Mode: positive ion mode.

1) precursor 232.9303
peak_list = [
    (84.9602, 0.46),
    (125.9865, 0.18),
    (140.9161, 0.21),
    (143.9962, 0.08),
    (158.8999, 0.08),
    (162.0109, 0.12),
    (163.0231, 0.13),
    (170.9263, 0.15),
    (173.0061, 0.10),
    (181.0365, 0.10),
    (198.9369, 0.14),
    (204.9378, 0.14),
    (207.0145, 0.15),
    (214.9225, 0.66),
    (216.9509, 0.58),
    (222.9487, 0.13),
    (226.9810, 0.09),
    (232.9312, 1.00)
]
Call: Likely inorganic or metal-containing ion. This scan alone may not settle the call. Observed at 13 s.

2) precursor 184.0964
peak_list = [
    (98.9848, 0.04),
    (125.0228, 1.00, "C6H5O3+ loss of C3H9N"),
    (144.9203, 0.10),
    (163.0060, 0.06),
    (166.0604, 0.08),
    (184.0954, 0.47, "C9H14NO3+ (precursor)")
]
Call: Tentative composition C9H14NO3+. Observed at 16 s.

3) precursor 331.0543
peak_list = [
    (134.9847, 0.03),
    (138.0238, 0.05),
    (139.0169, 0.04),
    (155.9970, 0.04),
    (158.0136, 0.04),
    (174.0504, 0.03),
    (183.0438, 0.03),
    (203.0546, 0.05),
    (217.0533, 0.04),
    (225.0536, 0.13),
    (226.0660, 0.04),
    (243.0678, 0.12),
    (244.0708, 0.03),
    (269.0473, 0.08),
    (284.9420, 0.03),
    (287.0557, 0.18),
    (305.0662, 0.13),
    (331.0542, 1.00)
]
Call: Ion formula C10H16KN2O8+; adduct and structure open. Another ion of the same compound would help confirm this. Observed at 18 s.

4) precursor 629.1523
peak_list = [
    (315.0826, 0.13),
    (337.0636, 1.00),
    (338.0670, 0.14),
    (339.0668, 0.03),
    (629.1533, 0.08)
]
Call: Candidate ion formulas, none certain: C30H29O15+, score 0.29. Observed at 19 s.

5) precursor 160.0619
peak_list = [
    (86.0614, 0.07, "C4H8NO+ loss of C2H2O3"),
    (88.0400, 0.17, "C3H6NO2+ loss of C3H4O2"),
    (114.0560, 0.23, "C5H8NO2+ loss of CH2O2"),
    (132.0318, 0.02),
    (132.0666, 0.95, "C5H10NO3+ loss of CO"),
    (133.0694, 0.03),
    (160.0615, 1.00, "C6H10NO4+ (precursor)")
]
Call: Ion C6H10NO4+, likely [M+H]+ of C6H9NO4; structure open. Observed at 24 s.
Ranked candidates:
- 0.11 2-(2-oxomorpholin-4-yl)acetic acid, O=C(O)CN1CCOC(=O)C1 as [M+H]+
- 0.07 N-(2-hydroxyethyl)iminodiacetic acid, O=C(O)CN(CCO)CC(=O)O as [M+H-H2O]+
- 0.82 none of these

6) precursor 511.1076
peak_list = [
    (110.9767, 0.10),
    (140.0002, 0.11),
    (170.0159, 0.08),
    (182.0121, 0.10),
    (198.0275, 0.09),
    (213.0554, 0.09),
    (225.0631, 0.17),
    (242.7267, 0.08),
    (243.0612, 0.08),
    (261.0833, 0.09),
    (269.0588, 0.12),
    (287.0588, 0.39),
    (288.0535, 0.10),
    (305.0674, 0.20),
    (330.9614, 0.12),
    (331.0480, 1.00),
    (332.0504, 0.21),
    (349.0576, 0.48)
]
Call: Mass differences fit C6H10O5 to 349.0576, C6H12O6 to 331.0480. Observed at 31 s.

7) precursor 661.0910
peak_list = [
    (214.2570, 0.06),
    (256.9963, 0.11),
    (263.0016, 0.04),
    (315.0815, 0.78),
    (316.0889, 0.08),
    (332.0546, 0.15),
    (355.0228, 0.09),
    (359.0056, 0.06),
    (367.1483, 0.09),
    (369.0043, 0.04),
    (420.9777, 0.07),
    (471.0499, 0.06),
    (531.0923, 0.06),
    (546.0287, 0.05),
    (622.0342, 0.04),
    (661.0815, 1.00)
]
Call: Candidate ion formulas, none certain: C29H25O16S+, score 0.10. Observed at 33 s.

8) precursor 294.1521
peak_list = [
    (114.0552, 0.03),
    (132.0665, 0.27, "C5H10NO3+"),
    (160.0618, 1.00, "C6H10NO4+"),
    (161.0653, 0.07),
    (247.0943, 0.04)
]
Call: Ion C12H24NO7+, likely [M+H]+ of C12H23NO7; structure open. Likely class: Carboxylic acids and derivatives. Observed at 34 s.

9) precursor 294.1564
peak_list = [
    (114.0557, 0.03),
    (132.0664, 0.37, "C5H10NO3+"),
    (133.0688, 0.02),
    (160.0618, 1.00, "C6H10NO4+"),
    (161.0654, 0.07),
    (247.0945, 0.04)
]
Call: Ion C12H24NO7+, likely [M+H]+ of C12H23NO7; structure open. Likely class: Carboxylic acids and derivatives. Observed at 36 s.

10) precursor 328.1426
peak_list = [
    (120.0803, 0.11, "C8H10N+"),
    (121.0838, 0.10),
    (132.0632, 0.10),
    (132.0772, 0.12),
    (150.0940, 0.13),
    (152.0712, 0.11, "C8H10NO2+"),
    (166.0856, 0.21, "C9H12NO2+"),
    (195.0790, 0.12, "C14H11O+"),
    (199.0803, 0.11, "C6H15O7+"),
    (216.0243, 0.10),
    (227.0365, 0.09),
    (264.1252, 0.21, "C14H18NO4+ loss of CH2O2 + H2O"),
    (269.0440, 0.14),
    (287.0530, 0.26),
    (292.1205, 0.14, "C15H18NO5+ loss of 2 H2O"),
    (302.0457, 0.08),
    (305.0723, 0.15),
    (310.1317, 1.00, "C15H20NO6+ loss of H2O")
]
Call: Ion C15H22NO7+, likely [M+H]+ of C15H21NO7; structure open. This scan alone may not settle the call. Observed at 40 s.

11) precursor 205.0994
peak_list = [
    (118.0655, 0.15, "C8H8N+ loss of C3H5NO2"),
    (144.0828, 0.09),
    (146.0608, 0.20, "C9H8NO+ loss of C2H5NO"),
    (147.0622, 0.04),
    (159.0958, 0.06),
    (163.0757, 0.05, "C10H11O2+ loss of CH2N2"),
    (170.0650, 0.04),
    (188.0715, 1.00, "C11H10NO2+ loss of NH3"),
    (189.0753, 0.21)
]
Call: [M+H]+ of C11H12N2O2, probably Tryptophan, NC(Cc1c[nH]c2ccccc12)C(=O)O. Likely class: Indoles and derivatives. Observed at 75 s.
Ranked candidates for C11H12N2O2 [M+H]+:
- 0.84 Tryptophan, NC(Cc1c[nH]c2ccccc12)C(=O)O
- 0.16 none of these

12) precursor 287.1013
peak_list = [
    (152.0313, 0.05, "C5H7NNaO3+"),
    (181.0985, 0.12),
    (208.0629, 0.09),
    (217.0232, 0.08, "C8H6N2NaO4+ loss of C5H10"),
    (249.0637, 0.08),
    (269.1029, 0.11),
    (270.0722, 0.14, "C13H13NNaO4+ loss of NH3"),
    (287.1029, 1.00, "C13H16N2NaO4+ (precursor)")
]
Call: Tentatively Phenylacetylglutamine, NC(=O)CCC(NC(=O)Cc1ccccc1)C(=O)O (C13H16N2O4, [M+Na]+). Likely class: Carboxylic acids and derivatives. This scan alone may not settle the call. Observed at 133 s.
Ranked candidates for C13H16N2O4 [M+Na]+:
- 0.52 Phenylacetylglutamine, NC(=O)CCC(NC(=O)Cc1ccccc1)C(=O)O
- 0.48 none of these

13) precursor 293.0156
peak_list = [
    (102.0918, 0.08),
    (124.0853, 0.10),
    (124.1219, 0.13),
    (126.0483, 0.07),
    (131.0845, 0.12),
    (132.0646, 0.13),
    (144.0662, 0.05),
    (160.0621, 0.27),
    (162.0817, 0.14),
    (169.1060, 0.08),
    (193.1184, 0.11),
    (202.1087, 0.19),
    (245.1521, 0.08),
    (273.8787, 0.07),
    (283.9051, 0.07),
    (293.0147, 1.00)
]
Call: Ion formula C9H10N4NaO2S2+; adduct and structure open. Another ion of the same compound would help confirm this. Observed at 149 s.

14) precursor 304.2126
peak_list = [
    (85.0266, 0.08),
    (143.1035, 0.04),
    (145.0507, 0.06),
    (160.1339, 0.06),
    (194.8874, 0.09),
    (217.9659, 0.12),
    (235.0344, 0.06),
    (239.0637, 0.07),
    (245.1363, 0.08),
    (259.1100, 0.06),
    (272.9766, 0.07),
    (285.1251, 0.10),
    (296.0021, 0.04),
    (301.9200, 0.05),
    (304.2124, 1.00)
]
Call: Ion formula C15H30NO5+; adduct and structure open. This scan alone may not settle the call. Observed at 158 s.

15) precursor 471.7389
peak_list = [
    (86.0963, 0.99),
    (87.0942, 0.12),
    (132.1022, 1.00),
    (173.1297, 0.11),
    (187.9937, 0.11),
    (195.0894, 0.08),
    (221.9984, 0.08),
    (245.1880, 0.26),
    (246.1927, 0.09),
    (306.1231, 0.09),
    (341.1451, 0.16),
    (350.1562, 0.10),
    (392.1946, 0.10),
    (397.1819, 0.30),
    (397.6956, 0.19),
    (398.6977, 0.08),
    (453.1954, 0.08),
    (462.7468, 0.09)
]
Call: By mass alone: 86.0963 C5H12N+. Often a marker: 86.0963 (leucine or isoleucine immonium); isomers are possible. Observed at 162 s.

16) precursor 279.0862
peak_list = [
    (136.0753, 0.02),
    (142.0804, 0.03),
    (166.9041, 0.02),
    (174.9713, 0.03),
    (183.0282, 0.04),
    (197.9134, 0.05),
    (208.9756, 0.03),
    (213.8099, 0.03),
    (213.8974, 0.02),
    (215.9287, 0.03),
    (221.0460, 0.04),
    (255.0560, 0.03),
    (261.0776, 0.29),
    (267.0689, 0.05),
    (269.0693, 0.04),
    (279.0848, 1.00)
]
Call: Tentative composition C12H16NaO6+. This scan alone may not settle the call. Observed at 163 s.

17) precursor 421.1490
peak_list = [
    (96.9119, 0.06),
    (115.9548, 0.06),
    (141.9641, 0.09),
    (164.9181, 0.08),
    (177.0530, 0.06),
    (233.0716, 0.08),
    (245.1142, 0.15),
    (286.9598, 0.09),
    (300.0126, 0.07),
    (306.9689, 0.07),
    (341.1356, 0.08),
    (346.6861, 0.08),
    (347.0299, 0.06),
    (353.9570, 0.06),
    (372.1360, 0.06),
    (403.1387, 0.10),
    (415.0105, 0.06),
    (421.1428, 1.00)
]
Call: Mass differences fit H2O to 403.1387, C6H8O6 to 245.1142. Observed at 166 s.

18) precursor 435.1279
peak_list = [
    (146.1165, 0.04),
    (153.0314, 0.03, "C9H6NaO+"),
    (203.1202, 0.05),
    (228.0068, 0.03),
    (251.0064, 0.05, "C7H7O10+"),
    (252.0125, 0.04),
    (259.0940, 0.56, "C13H16NaO4+"),
    (260.0971, 0.03),
    (274.1217, 0.04),
    (299.7991, 0.03),
    (315.9273, 0.03),
    (351.9957, 0.03),
    (364.1644, 0.04),
    (371.1746, 0.04),
    (387.8196, 0.03),
    (417.1165, 0.15, "C19H22NaO9+ loss of H2O"),
    (433.2627, 0.03),
    (435.1294, 1.00, "C19H24NaO10+ (precursor)")
]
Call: Tentative composition C19H24NaO10+. This scan alone may not settle the call. Observed at 168 s.

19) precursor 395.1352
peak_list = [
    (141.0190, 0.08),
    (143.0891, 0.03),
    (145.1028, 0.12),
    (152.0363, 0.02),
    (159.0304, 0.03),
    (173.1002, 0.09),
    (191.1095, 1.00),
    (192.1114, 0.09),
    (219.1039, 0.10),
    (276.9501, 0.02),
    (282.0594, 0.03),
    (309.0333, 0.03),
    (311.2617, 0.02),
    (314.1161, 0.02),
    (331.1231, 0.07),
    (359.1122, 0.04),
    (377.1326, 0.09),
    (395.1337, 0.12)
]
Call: Ion formula C19H23O9+; adduct and structure open. This scan alone may not settle the call. Some main peaks are unassigned, so the spectrum may be mixed. Observed at 169 s.

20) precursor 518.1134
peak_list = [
    (168.0692, 0.02),
    (203.0384, 0.09),
    (204.0450, 0.02),
    (262.0950, 0.02),
    (289.0991, 0.01),
    (296.0508, 0.02),
    (297.0598, 0.03),
    (299.0542, 0.01),
    (324.0718, 0.65),
    (325.0749, 0.16),
    (326.0677, 0.17),
    (327.0721, 0.05),
    (342.0821, 0.26, "C18H14ClFN3O+"),
    (343.0865, 0.07),
    (344.0817, 0.10),
    (345.0846, 0.02),
    (518.1136, 1.00, "C24H22ClFN3O7+ (precursor)")
]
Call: [M+H]+ of C24H21ClFN3O7; a weak lead is 1-hydroxymidazolam beta-glucuronide, O=C(O)C1OC(OCc2ncc3n2-c2ccc(Cl)cc2C(c2ccccc2F)=NC3)C(O)C(O)C1O or something close to it. Likely class: Benzodiazepines. Observed at 170 s.
Ranked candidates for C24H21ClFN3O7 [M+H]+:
- 0.67 1-hydroxymidazolam beta-glucuronide, O=C(O)C1OC(OCc2ncc3n2-c2ccc(Cl)cc2C(c2ccccc2F)=NC3)C(O)C(O)C1O
- 0.05 4-hydroxymidazolam beta-glucuronide, Cc1ncc2n1-c1ccc(Cl)cc1C(c1ccccc1F)=NC2OC1OC(C(=O)O)C(O)C(O)C1O
- 0.28 none of these

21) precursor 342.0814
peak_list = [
    (122.0180, 0.07, "C4H6ClFN+"),
    (148.9400, 0.10),
    (168.0692, 0.08),
    (178.0262, 0.10),
    (196.8891, 0.07),
    (203.0379, 0.08),
    (215.9684, 0.07),
    (217.9578, 0.18),
    (235.9791, 0.10),
    (278.0518, 0.07, "C13H10ClFN3O+ loss of C5H4"),
    (289.1046, 0.12),
    (296.0510, 0.09),
    (297.0628, 0.13),
    (297.7763, 0.12),
    (324.0685, 0.91, "C18H12ClFN3+ loss of H2O"),
    (325.0721, 0.14),
    (326.0865, 0.17),
    (342.0815, 1.00, "C18H14ClFN3O+ (precursor)")
]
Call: Tentatively alpha-Hydroxymidazolam, OCc1ncc2n1-c1ccc(Cl)cc1C(c1ccccc1F)=NC2 (C18H13ClFN3O, [M+H]+). Likely class: Benzodiazepines. Observed at 180 s.
Ranked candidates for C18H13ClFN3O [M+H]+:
- 0.57 alpha-Hydroxymidazolam, OCc1ncc2n1-c1ccc(Cl)cc1C(c1ccccc1F)=NC2
- 0.14 4-hydroxymidazolam, Cc1ncc2n1-c1ccc(Cl)cc1C(c1ccccc1F)=NC2O
- 0.29 none of these

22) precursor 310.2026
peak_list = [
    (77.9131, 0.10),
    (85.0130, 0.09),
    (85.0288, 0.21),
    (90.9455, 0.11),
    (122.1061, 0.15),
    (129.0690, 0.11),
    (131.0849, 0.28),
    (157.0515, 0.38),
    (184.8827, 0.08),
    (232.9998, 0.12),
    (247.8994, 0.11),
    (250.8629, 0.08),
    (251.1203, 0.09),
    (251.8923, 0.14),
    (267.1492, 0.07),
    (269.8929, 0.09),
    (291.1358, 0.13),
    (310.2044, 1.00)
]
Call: Tentative composition C17H28NO4+. This scan alone may not settle the call. Observed at 181 s.

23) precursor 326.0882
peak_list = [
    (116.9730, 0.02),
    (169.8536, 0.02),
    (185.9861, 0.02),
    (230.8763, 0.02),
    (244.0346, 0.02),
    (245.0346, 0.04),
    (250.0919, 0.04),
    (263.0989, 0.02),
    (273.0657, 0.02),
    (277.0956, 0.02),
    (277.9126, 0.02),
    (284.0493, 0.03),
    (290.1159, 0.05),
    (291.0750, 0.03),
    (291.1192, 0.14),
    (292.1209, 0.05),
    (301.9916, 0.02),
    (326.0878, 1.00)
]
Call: Tentative composition C18H14ClFN3+. Possibly formed in the source. Observed at 183 s.

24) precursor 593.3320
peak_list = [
    (212.1310, 0.14),
    (251.1188, 0.11, "C16H15N2O+"),
    (285.1601, 0.13, "C17H21N2O2+"),
    (343.1661, 0.73),
    (344.1706, 0.61),
    (345.1785, 0.71),
    (346.1773, 0.16),
    (419.3134, 0.13),
    (438.9886, 0.12),
    (467.2469, 0.13, "C28H35O6+"),
    (468.2459, 0.50, "C26H34N3O5+"),
    (469.2507, 0.12),
    (470.2613, 0.84, "C26H36N3O5+"),
    (485.7112, 0.11),
    (519.0684, 0.11),
    (572.6703, 0.14),
    (591.3121, 0.38),
    (593.3298, 1.00, "C33H45N4O6+ (precursor)")
]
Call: Ion C33H45N4O6+, likely [M+H]+ of C33H44N4O6; structure open. Likely class: Tetrapyrroles and derivatives. Observed at 183 s.
Ranked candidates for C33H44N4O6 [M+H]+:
- 0.12 CCC1=C(C)C(=O)NC1CC1=NC(=Cc2[nH]c(CC3NC(=O)C(CC)C3C)c(C)c2CCC(=O)O)C(CCC(=O)O)=C1C (in silico)
- 0.04 CCC=C(C)C(Cc1[nH]c(C=C2N=C(CC3NC(=O)C(C)=C3CC)C(C)=C2CCC(=O)O)c(CCC(=O)O)c1C)NC=O
- 0.84 none of these

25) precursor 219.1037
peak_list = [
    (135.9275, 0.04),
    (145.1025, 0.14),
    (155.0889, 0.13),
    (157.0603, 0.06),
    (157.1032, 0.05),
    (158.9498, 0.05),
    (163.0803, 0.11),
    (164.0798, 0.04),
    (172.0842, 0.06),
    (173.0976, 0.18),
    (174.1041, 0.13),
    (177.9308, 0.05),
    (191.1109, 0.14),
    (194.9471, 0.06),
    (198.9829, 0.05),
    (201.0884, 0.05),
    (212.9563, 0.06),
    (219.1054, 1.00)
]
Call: Mass differences fit CH2O2 to 173.0976, CH2O2 + H2O to 155.0889, C2H2O3 to 145.1025. Observed at 188 s.

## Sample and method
Sample origin: Homo sapiens
MS platform: maXis
Preparation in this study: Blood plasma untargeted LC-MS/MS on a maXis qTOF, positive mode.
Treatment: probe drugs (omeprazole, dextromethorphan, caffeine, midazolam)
Clinical group: before antibiotics
Time: 030 min after dosing
Method: LC-MS/MS positive mode maXis
Material: blood plasma
Dataset: INN - Drug Metabolism Blood
